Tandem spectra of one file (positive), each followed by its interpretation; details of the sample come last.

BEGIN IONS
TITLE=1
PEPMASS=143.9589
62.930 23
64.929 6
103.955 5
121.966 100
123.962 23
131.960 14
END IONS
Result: Likely inorganic or metal-containing ion. Confidence 0.80. It comes off at 12.9 min.

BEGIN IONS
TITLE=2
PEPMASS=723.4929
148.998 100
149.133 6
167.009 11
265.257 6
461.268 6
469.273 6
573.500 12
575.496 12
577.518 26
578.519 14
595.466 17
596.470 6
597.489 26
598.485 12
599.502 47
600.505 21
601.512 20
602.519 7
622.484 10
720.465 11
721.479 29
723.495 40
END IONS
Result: Best ion formula, uncertain: C41H72O8P+. This scan alone may not settle the call. It comes off at 10.5 min.

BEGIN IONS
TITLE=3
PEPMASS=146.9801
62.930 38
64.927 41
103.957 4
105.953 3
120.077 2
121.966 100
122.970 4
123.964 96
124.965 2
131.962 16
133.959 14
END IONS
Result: Likely inorganic or metal-containing ion. Confidence 0.80. It comes off at 13.1 min.

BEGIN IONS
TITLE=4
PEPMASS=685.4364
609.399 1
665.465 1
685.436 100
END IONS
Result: Best ion formula, uncertain: C42H63NaO4P+. Another ion of the same compound would help confirm this. It comes off at 11.8 min.

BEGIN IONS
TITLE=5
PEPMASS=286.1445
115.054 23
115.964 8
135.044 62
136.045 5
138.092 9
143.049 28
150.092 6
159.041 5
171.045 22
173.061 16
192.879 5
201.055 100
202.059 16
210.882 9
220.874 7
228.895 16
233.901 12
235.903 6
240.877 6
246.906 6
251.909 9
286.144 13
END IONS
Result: Composition C17H20NO3+; not identified further. Class: Benzodioxoles. This scan alone may not settle the call. Confidence 0.98. It comes off at 10.0 min.
Peaks:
115.054 C9H7+
135.044 C8H7O2+
138.092 C8H12NO+
143.049 C10H7O+
150.092 C9H12NO+
171.045 C11H7O2+
201.055 C12H9O3+ (loss of C5H11N)
286.144 C17H20NO3+ precursor

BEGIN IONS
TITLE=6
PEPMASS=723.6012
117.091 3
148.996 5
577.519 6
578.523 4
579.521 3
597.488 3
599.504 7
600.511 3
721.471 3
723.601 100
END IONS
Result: C44H80N2NaO4+; most likely C44H80N2O4 as [M+Na]+. No structure assigned. Another ion of the same compound would help confirm this. Confidence 0.72. It comes off at 9.6 min.
Peaks:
117.091 C6H13O2+
148.996 C4H2N2NaO3+
579.521 C37H68N2NaO+
597.488 C39H65O4+
723.601 C44H80N2NaO4+ precursor

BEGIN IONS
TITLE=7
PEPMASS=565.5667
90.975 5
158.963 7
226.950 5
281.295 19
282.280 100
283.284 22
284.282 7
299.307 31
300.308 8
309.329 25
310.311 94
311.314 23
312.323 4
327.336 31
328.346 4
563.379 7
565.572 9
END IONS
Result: [M+H]+ of C36H72N2O2; a weak lead is N-[2-(hexadecanoylamino)ethyl]octadecanamide, CCCCCCCCCCCCCCCCCC(=O)NCCNC(=O)CCCCCCCCCCCCCCC or something close to it. Class: Fatty Acyls. Confidence 0.63. It comes off at 13.1 min.
Peaks:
281.295 C18H37N2+
282.280 C18H36NO+
299.307 C18H39N2O+
310.311 C20H40NO+
327.336 C20H43N2O+
565.572 C36H73N2O2+ precursor
Possible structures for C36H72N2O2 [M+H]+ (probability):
N-[2-(hexadecanoylamino)ethyl]octadecanamide, CCCCCCCCCCCCCCCCCC(=O)NCCNC(=O)CCCCCCCCCCCCCCC: 0.63
other: 0.37

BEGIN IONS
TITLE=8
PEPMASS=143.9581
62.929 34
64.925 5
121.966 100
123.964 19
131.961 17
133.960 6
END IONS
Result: Likely inorganic or metal-containing ion. Confidence 0.80. It comes off at 12.2 min.

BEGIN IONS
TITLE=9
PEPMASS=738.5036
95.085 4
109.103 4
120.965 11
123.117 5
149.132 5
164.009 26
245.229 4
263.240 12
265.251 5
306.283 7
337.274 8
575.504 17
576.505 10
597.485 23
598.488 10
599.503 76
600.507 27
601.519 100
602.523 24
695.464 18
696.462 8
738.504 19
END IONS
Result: C39H74NNaO8P+; most likely C39H74NO8P as [M+Na]+. No structure assigned. Class: Glycerophospholipids. Confidence 0.83. It comes off at 9.4 min.
Peaks:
123.117 C9H15+
149.132 C11H17+
164.009 C2H8NNaO4P+
337.274 C21H37O3+
695.464 C37H69NaO8P+ (loss of C2H5N)
738.504 C39H74NNaO8P+ precursor

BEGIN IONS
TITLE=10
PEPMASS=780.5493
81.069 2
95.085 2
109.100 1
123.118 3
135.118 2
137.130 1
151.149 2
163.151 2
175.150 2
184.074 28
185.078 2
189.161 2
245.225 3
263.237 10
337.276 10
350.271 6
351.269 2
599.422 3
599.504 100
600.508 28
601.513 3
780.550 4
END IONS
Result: C44H79NO8P+; most likely C44H78NO8P as [M+H]+. No structure assigned. Class: Glycerophospholipids. Confidence 0.88. It comes off at 8.7 min.
Peaks:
184.074 C5H15NO4P+
263.237 C18H31O+
599.504 C39H67O4+
780.550 C44H79NO8P+ precursor
Possible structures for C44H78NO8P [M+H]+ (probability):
PE-NMe(18:2(9Z,12Z)/20:3(5Z,8Z,11Z)), CCCCCC=CCC=CCCCCCCCC(=O)OCC(COP(=O)(O)OCCNC)OC(=O)CCCC=CCC=CCC=CCCCCCCCC: 0.23
PE-NMe(20:3(8Z,11Z,14Z)/18:2(9Z,12Z)), CCCCCC=CCC=CCC=CCCCCCCC(=O)OCC(COP(=O)(O)OCCNC)OC(=O)CCCCCCCC=CCC=CCCCCC: 0.16
other: 0.61

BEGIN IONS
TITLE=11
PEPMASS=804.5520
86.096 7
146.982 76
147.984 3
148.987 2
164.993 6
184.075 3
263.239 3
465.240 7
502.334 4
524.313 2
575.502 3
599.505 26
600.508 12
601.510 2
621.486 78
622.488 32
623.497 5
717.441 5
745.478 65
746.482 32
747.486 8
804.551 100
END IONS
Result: Tentatively the lipid PC 36:4 (C44H80NO8P, [M+Na]+). Confidence 0.59. It comes off at 9.6 min.
Peaks:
86.096 C5H12N+
146.982 C2H5NaO4P+
164.993 C2H7NaO5P+
184.075 C12H10NO+
465.240 C25H38O6P+
599.505 C39H67O4+
745.478 C41H71NaO8P+ (loss of C3H9N)
804.551 C44H80NNaO8P+ precursor

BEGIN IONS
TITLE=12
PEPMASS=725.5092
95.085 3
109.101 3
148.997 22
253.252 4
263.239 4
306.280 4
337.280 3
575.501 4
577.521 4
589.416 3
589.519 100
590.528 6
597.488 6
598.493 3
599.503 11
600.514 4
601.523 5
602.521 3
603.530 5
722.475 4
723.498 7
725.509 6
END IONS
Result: Best ion formula, uncertain: C39H75NaO8P+. Confidence 0.65. It comes off at 10.4 min.
Peaks:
148.997 C2H7NaO4P+
599.503 C37H68NaO4+
603.530 C37H72NaO4+
725.509 C39H75NaO8P+ precursor
Possible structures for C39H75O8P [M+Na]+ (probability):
1-palmitoyl-2-oleoyl-glycero-3-phosphoethanol, CCCCCCCCC=CCCCCCCCC(=O)OC(COC(=O)CCCCCCCCCCCCCCC)COP(=O)(O)OCC: 0.22
CCCCCCCCC=CCCCCCCCC(=O)OCC(COP(=O)(O)OCC)OC(=O)CCCCCCCCCCCCCCC: 0.12
CCCCCCCC=CCCCCCCCC(=O)OC(COC(=O)CCCCCCCCCCCCCCCC)COP(=O)(O)OCC: 0.05
CCCCCC=CCCCCCCCC(=O)OC(COC(=O)CCCCCCCCCCCCCCCCCC)COP(=O)(O)OCC: 0.03
other: 0.58

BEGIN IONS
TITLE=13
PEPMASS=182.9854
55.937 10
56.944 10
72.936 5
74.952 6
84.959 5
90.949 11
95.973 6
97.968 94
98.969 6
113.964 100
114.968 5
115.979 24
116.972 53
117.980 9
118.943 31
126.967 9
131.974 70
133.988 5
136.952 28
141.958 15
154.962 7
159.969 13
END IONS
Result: Likely inorganic or metal-containing ion. Confidence 0.80. It comes off at 13.3 min.

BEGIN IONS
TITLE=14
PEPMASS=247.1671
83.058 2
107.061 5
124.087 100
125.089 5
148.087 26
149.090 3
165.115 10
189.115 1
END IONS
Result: Best ion formula, uncertain: C12H19N6+. Confidence 0.74. It comes off at 13.2 min.
Peaks:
107.061 C6H7N2+
124.087 C6H10N3+
148.087 C8H10N3+ (loss of C4H9N3)

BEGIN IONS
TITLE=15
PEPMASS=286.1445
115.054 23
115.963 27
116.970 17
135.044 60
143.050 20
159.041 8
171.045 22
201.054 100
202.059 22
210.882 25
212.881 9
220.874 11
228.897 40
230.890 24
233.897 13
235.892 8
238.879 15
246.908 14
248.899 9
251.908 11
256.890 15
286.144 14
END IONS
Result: Composition C17H20NO3+; not identified further. It comes off at 11.1 min.

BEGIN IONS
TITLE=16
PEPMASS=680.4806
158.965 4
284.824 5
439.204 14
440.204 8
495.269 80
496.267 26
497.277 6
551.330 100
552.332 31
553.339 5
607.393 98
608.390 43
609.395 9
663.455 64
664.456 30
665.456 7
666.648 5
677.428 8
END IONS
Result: Likely Tris(2,4-di-tert-butylphenyl)phosphate, CC(C)(C)c1ccc(OP(=O)(Oc2ccc(C(C)(C)C)cc2C(C)(C)C)Oc2ccc(C(C)(C)C)cc2C(C)(C)C)c(C(C)(C)C)c1 (C42H63O4P, [M+NH4]+). Class: Organic phosphoric acids and derivatives. Confidence 0.80. It comes off at 11.8 min.
Peaks:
439.204 C26H32O4P+
551.330 C34H48O4P+
607.393 C38H56O4P+ (loss of C4H11N)
663.455 C42H64O4P+ (loss of NH3)
Possible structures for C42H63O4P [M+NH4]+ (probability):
Tris(2,4-di-tert-butylphenyl)phosphate, CC(C)(C)c1ccc(OP(=O)(Oc2ccc(C(C)(C)C)cc2C(C)(C)C)Oc2ccc(C(C)(C)C)cc2C(C)(C)C)c(C(C)(C)C)c1: 0.80
other: 0.20

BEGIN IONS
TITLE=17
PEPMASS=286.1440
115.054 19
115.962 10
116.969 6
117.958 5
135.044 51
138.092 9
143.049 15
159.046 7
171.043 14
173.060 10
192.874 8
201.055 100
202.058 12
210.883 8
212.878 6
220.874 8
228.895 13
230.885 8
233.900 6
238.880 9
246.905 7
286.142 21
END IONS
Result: Composition C17H20NO3+; not identified further. This scan alone may not settle the call. Confidence 0.95. It comes off at 10.6 min.
Peaks:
115.054 C9H7+
135.044 C8H7O2+
138.092 C8H12NO+
143.049 C10H7O+
173.060 C11H9O2+
201.055 C12H9O3+ (loss of C5H11N)
286.142 C17H20NO3+ precursor

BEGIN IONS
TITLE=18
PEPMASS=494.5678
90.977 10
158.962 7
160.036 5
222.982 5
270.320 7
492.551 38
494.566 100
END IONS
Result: Best ion formula, uncertain: C34H72N+. This scan alone may not settle the call. It comes off at 12.3 min.

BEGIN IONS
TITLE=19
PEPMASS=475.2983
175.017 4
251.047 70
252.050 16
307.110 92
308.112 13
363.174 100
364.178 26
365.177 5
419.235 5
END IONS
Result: C28H44O4P+; most likely C28H43O4P as [M+H]+. No structure assigned. Class: Organic phosphoric acids and derivatives. Confidence 0.90. It comes off at 8.3 min.
Peaks:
251.047 C12H12O4P+
307.110 C16H20O4P+
419.235 C24H36O4P+ (loss of C4H8)
Possible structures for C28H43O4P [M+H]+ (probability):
bis(2,4-ditert-butylphenyl) hydrogen phosphate, CC(C)(C)c1ccc(OP(=O)(O)Oc2ccc(C(C)(C)C)cc2C(C)(C)C)c(C(C)(C)C)c1: 0.30
bis(2,6-ditert-butylphenyl) hydrogen phosphate, CC(C)(C)c1cccc(C(C)(C)C)c1OP(=O)(O)Oc1c(C(C)(C)C)cccc1C(C)(C)C: 0.07
CC(C)(C)CC(C)(C)c1ccc(OP(=O)(O)Oc2ccc(C(C)(C)CC(C)(C)C)cc2)cc1: 0.04
bis(3,5-ditert-butylphenyl) hydrogen phosphate, CC(C)(C)c1cc(OP(=O)(O)Oc2cc(C(C)(C)C)cc(C(C)(C)C)c2)cc(C(C)(C)C)c1: 0.03
other: 0.56

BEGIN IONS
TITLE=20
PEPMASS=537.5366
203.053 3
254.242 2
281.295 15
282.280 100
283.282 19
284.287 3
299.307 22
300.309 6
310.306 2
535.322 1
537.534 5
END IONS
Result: [M+H]+ of C34H68N2O2; a weak lead is N-[2-(hexadecanoylamino)ethyl]hexadecanamide, CCCCCCCCCCCCCCCC(=O)NCCNC(=O)CCCCCCCCCCCCCCC or something close to it. Class: Fatty Acyls. Confidence 0.68. It comes off at 12.0 min.
Peaks:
281.295 C18H37N2+
282.280 C18H36NO+
299.307 C18H39N2O+
537.534 C34H69N2O2+ precursor
Possible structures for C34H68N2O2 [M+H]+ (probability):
N-[2-(hexadecanoylamino)ethyl]hexadecanamide, CCCCCCCCCCCCCCCC(=O)NCCNC(=O)CCCCCCCCCCCCCCC: 0.68
other: 0.32

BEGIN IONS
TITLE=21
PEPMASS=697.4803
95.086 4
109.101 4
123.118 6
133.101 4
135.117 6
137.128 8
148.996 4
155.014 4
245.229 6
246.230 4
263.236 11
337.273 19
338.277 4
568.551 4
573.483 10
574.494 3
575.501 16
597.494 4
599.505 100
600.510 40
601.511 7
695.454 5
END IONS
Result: Tentatively the lipid PA 36:4 (C39H69O8P, [M+H]+). Confidence 0.51. It comes off at 10.1 min.
Peaks:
109.101 C8H13+
135.117 C10H15+
263.236 C18H31O+
337.273 C21H37O3+
575.501 C37H67O4+
599.505 C39H67O4+ (loss of H3PO4)

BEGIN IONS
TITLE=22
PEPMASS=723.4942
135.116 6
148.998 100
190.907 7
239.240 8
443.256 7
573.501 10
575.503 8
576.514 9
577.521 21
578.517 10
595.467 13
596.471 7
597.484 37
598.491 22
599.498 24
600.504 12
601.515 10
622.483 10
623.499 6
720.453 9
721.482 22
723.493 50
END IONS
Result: [M+Na]+ of C39H73O8P; a weak lead is CCCCCC=CCC=CCCCCCCCC(=O)OCC(COP(=O)(O)OCC)OC(=O)CCCCCCCCCCCCCCC or something close to it. Class: Glycerophospholipids. Confidence 0.52. It comes off at 11.0 min.
Peaks:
148.998 C2H7NaO4P+
443.256 C23H40O6P+
573.501 C34H70O4P+
577.521 C37H69O4+
598.491 C37H67NaO4+•
599.498 C37H68NaO4+
601.515 C37H70NaO4+
723.493 C39H73NaO8P+ precursor
Possible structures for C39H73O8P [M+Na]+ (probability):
1-palmitoyl-2-linoleoyl-glycero-3-phosphoethanol, CCCCCC=CCC=CCCCCCCCC(=O)OC(COC(=O)CCCCCCCCCCCCCCC)COP(=O)(O)OCC: 0.30
CCCCCC=CCC=CCCCCCCCC(=O)OCC(COP(=O)(O)OCC)OC(=O)CCCCCCCCCCCCCCC: 0.20
CCCCCC=CCC=CCCCCCCCC(=O)OC(COC(=O)C(C)CCCCCCCCCCCCC)COP(=O)(O)OCC: 0.04
other: 0.46

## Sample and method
Mass spectrometer: maXis
This injection: method: C18 RP-UHPLC positive maXis; run type: blank
Study: GFOP - Food - Plate16 fruit/veg
MassIVE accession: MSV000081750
